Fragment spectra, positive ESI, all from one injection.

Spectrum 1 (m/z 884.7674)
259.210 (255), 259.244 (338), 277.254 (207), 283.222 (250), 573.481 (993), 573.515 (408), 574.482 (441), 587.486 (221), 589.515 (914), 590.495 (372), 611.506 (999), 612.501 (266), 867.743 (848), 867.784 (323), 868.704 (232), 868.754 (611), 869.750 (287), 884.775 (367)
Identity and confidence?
Composition C56H102NO6+; not identified further. RT 491 s. Energy setting: 20.

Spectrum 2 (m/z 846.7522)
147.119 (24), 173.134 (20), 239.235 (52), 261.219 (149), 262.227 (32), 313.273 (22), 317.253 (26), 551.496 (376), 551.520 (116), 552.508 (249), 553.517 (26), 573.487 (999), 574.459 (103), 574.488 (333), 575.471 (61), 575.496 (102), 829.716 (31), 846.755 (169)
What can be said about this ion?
Likely formula C53H96O6 ([M+NH4]+, ion C53H100NO6+). This scan alone may not settle the call. Estimated probability 0.89. RT 492 s. Energy setting: 20.
Annotated peaks: m/z 846.755 precursor; m/z 574.459 C36H62O5+•; m/z 573.487 C37H65O4+

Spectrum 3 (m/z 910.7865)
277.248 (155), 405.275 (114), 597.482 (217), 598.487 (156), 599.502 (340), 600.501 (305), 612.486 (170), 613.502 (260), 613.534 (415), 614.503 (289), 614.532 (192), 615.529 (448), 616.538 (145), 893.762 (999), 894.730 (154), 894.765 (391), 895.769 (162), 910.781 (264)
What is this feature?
Ion formula probably C58H104NO6+. This scan alone may not settle the call. RT 493 s. Energy setting: 20.

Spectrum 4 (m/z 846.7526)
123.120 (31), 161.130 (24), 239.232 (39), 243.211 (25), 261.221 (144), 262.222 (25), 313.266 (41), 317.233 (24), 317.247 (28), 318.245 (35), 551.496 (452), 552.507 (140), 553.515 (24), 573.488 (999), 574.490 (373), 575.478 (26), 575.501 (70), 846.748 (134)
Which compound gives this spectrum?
Likely formula C53H96O6 ([M+NH4]+, ion C53H100NO6+). This scan alone may not settle the call. Estimated probability 0.91. RT 493 s. Energy setting: 20.
Annotated peaks: m/z 846.748 precursor; m/z 575.501 C37H67O4+; m/z 573.488 C37H65O4+; m/z 261.221 C18H29O+

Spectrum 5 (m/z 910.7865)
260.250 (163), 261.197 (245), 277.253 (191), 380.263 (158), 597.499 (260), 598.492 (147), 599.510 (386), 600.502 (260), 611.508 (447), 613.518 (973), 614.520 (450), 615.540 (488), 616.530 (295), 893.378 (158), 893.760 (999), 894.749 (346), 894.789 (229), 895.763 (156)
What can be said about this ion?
Ion formula probably C58H104NO6+. Class: Glycerolipids. Estimated probability 0.75. RT 494 s. Energy setting: 20.
Annotated peaks: m/z 895.763 C57H101NO6+•; m/z 893.760 C58H101O6+ loss of NH3; m/z 616.530 C39H70NO4+; m/z 613.518 C40H69O4+; m/z 600.502 C38H66NO4+; m/z 277.253 C19H33O+; m/z 260.250 C19H32+•

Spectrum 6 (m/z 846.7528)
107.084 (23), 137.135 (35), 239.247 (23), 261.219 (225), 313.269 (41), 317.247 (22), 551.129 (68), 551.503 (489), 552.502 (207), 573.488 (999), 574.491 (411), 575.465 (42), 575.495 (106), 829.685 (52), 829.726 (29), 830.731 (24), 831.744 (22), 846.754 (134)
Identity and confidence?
Composition C53H100NO6+; not identified further. This scan alone may not settle the call. Estimated probability 0.93. RT 495 s. Energy setting: 20.
Annotated peaks: m/z 846.754 precursor; m/z 575.465 C36H63O5+; m/z 573.488 C37H65O4+; m/z 552.502 C34H66NO4+; m/z 551.503 C35H67O4+

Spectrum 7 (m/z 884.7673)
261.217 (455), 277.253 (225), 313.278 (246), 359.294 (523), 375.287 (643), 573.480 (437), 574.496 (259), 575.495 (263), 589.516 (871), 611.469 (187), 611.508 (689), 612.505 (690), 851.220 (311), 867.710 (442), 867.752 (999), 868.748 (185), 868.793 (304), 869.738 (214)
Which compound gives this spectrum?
Composition C56H102NO6+; not identified further. This scan alone may not settle the call. RT 496 s. Energy setting: 20.

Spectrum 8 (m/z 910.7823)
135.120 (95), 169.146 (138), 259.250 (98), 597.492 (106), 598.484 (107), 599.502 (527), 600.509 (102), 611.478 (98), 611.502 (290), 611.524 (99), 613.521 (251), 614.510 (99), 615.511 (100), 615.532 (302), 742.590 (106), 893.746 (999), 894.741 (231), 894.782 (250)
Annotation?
Composition C58H104NO6+; not identified further. RT 497 s. Energy setting: 20.

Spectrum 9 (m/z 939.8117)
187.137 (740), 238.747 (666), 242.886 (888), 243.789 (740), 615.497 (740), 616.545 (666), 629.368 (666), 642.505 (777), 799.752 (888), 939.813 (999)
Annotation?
Composition C59H107N2O6+; not identified further. This ion alone may not settle the call. Estimated probability 0.96. RT 499 s. Energy setting: 20.
Annotated peaks: m/z 939.813 precursor; m/z 642.505 C40H68NO5+; m/z 616.545 C40H72O4+•; m/z 615.497 C39H67O5+; m/z 187.137 C13H17N+•

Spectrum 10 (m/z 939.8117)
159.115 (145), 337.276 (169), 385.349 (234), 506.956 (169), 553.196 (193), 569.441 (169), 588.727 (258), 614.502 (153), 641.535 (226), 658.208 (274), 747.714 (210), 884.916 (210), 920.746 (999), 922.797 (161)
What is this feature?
Composition C59H107N2O6+; not identified further. This ion alone may not settle the call. Much of the strong signal is not assigned to this ion. RT 500 s. Energy setting: 20.

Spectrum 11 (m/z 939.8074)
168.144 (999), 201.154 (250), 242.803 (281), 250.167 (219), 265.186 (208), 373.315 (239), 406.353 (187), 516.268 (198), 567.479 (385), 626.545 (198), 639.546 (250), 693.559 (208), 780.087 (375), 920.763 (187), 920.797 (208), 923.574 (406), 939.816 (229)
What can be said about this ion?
Composition C59H107N2O6+; not identified further. This ion alone may not settle the call. Much of the strong signal is not assigned to this ion. RT 501 s. Energy setting: 20.

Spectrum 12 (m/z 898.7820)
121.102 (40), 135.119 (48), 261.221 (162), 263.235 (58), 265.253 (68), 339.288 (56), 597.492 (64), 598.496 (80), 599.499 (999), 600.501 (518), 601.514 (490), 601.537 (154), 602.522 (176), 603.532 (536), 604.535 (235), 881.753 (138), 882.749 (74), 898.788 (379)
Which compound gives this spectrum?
Composition C57H104NO6+; not identified further. This scan alone may not settle the call. RT 501 s. Energy setting: 20.

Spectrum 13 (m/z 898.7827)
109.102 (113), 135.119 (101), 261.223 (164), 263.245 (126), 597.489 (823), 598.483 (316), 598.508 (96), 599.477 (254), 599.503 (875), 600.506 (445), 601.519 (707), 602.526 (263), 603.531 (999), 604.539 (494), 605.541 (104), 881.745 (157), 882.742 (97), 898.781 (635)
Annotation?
Composition C57H104NO6+; not identified further. Estimated probability 0.99. RT 503 s. Energy setting: 20.
Annotated peaks: m/z 898.781 precursor; m/z 604.539 C39H72O4+•; m/z 602.526 C39H70O4+•; m/z 601.519 C39H69O4+; m/z 599.503 C39H67O4+; m/z 598.483 C38H64NO4+; m/z 597.489 C39H65O4+; m/z 109.102 C8H13+

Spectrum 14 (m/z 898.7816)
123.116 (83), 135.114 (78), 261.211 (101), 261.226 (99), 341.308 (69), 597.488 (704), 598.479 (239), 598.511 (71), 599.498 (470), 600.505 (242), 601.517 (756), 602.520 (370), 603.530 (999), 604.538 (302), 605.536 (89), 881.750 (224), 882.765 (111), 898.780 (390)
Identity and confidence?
Composition C57H104NO6+; not identified further. This scan alone may not settle the call. RT 504 s. Energy setting: 20.

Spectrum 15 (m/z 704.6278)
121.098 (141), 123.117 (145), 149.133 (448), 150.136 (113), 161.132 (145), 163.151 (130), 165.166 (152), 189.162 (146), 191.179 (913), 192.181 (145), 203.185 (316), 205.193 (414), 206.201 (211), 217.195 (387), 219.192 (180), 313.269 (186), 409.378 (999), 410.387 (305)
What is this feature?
Ion formula probably C48H82NO2+. This scan alone may not settle the call. RT 504 s. Energy setting: 20.

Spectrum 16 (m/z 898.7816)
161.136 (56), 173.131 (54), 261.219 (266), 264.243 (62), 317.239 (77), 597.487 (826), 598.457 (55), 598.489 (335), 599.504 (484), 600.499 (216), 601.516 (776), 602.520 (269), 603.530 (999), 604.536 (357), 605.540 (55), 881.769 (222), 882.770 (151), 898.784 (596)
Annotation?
Composition C57H104NO6+; not identified further. This scan alone may not settle the call. Estimated probability 0.96. RT 504 s. Energy setting: 20.
Annotated peaks: m/z 898.784 precursor; m/z 882.770 C57H102O6+•; m/z 601.516 C39H69O4+; m/z 600.499 C38H66NO4+; m/z 599.504 C39H67O4+; m/z 597.487 C39H65O4+

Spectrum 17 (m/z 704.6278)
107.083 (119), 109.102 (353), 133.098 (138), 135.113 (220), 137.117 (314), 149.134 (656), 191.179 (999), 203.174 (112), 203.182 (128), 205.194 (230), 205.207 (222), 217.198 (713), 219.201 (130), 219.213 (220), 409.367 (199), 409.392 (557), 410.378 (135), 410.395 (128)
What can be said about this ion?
Ion formula probably C48H82NO2+. This scan alone may not settle the call. RT 504 s. Energy setting: 20.

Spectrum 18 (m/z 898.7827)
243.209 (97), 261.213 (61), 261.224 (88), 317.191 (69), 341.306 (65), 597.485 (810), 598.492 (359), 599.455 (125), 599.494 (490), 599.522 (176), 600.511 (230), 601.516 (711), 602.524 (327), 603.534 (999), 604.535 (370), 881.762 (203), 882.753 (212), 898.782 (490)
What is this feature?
Ion formula probably C57H104NO6+. Estimated probability 0.88. RT 505 s. Energy setting: 20.
Annotated peaks: m/z 898.782 precursor; m/z 882.753 C56H100NO6+ loss of CH4; m/z 881.762 C57H101O6+ loss of NH3; m/z 603.534 C39H71O4+; m/z 602.524 C39H70O4+•; m/z 601.516 C39H69O4+; m/z 600.511 C39H68O4+•; m/z 599.522 C36H71O6+; m/z 599.494 C38H65NO4+•; m/z 599.455 C37H61NO5+•; m/z 598.492 C39H66O4+•; m/z 597.485 C39H65O4+; m/z 341.306 C21H41O3+; m/z 317.191 C23H25O+; m/z 243.209 C18H27+

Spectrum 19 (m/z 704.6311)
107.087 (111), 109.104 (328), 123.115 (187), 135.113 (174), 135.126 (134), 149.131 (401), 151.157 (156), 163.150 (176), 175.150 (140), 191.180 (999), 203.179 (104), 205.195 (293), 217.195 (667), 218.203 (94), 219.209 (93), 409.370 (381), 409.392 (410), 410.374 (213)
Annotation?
Ion formula probably C48H82NO2+. This scan alone may not settle the call. Estimated probability 0.79. RT 505 s. Energy setting: 20.
Annotated peaks: m/z 409.370 C29H47N+•; m/z 217.195 C16H25+; m/z 205.195 C15H25+; m/z 203.179 C15H23+; m/z 191.180 C14H23+

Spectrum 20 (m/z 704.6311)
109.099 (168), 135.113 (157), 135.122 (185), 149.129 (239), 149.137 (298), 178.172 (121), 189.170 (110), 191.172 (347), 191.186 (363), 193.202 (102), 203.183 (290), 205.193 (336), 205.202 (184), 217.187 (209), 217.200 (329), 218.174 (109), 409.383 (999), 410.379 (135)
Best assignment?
Likely formula C48H78O2 ([M+NH4]+, ion C48H82NO2+). Much of the strong signal is not assigned to this ion. RT 505 s. Energy setting: 20.

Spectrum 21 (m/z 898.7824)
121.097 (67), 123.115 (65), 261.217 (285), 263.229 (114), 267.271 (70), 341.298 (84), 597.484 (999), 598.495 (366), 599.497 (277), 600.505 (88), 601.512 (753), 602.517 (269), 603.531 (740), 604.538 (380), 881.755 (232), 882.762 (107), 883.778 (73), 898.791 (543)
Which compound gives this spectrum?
Composition C57H104NO6+; not identified further. This scan alone may not settle the call. RT 506 s. Energy setting: 20.

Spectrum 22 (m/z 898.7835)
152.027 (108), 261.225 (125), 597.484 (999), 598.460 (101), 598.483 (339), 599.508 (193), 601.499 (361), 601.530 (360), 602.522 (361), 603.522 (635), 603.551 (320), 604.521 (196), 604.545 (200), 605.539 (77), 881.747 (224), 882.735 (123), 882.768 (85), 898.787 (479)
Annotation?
Composition C57H104NO6+; not identified further. This scan alone may not settle the call. RT 507 s. Energy setting: 20.

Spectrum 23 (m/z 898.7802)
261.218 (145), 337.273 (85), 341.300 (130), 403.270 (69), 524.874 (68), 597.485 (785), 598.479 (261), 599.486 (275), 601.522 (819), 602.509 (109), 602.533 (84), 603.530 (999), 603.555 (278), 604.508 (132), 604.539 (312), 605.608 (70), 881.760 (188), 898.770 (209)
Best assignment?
Composition C57H104NO6+; not identified further. Class: Glycerolipids. Estimated probability 0.99. RT 507 s. Energy setting: 20.
Annotated peaks: m/z 881.760 C57H101O6+ loss of NH3; m/z 604.539 C39H72O4+•; m/z 604.508 C38H68O5+•; m/z 603.555 C36H75O6+; m/z 602.533 C35H72NO6+; m/z 601.522 C39H69O4+; m/z 598.479 C38H64NO4+; m/z 597.485 C39H65O4+; m/z 337.273 C21H37O3+

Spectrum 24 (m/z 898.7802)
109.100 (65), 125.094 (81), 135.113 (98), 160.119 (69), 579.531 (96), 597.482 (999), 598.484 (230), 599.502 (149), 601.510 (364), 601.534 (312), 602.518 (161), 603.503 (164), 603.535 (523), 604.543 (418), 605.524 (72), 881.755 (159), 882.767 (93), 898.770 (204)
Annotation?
Composition C57H104NO6+; not identified further. This scan alone may not settle the call. RT 508 s. Energy setting: 20.

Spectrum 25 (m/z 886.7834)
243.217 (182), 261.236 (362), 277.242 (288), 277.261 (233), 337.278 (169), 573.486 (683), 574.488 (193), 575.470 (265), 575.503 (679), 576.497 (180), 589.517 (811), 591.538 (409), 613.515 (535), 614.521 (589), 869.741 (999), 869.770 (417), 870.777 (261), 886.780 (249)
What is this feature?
Composition C56H104NO6+; not identified further. Class: Glycerolipids. This scan alone may not settle the call. Estimated probability 0.91. RT 508 s. Energy setting: 20.
Annotated peaks: m/z 886.780 precursor; m/z 591.538 C38H71O4+; m/z 589.517 C38H69O4+; m/z 576.497 C36H66NO4+; m/z 575.503 C37H67O4+; m/z 575.470 C36H63O5+; m/z 573.486 C37H65O4+; m/z 337.278 C24H35N+•; m/z 277.242 C18H31NO+•

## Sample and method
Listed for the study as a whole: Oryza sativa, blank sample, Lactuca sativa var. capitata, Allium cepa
Instrument: Waters Xevo G2 Q-Tof
Run details: organism: Luffa aegyptiaca; growth med: soil (promix and vermiculite); tissue: leaf, stem
Study: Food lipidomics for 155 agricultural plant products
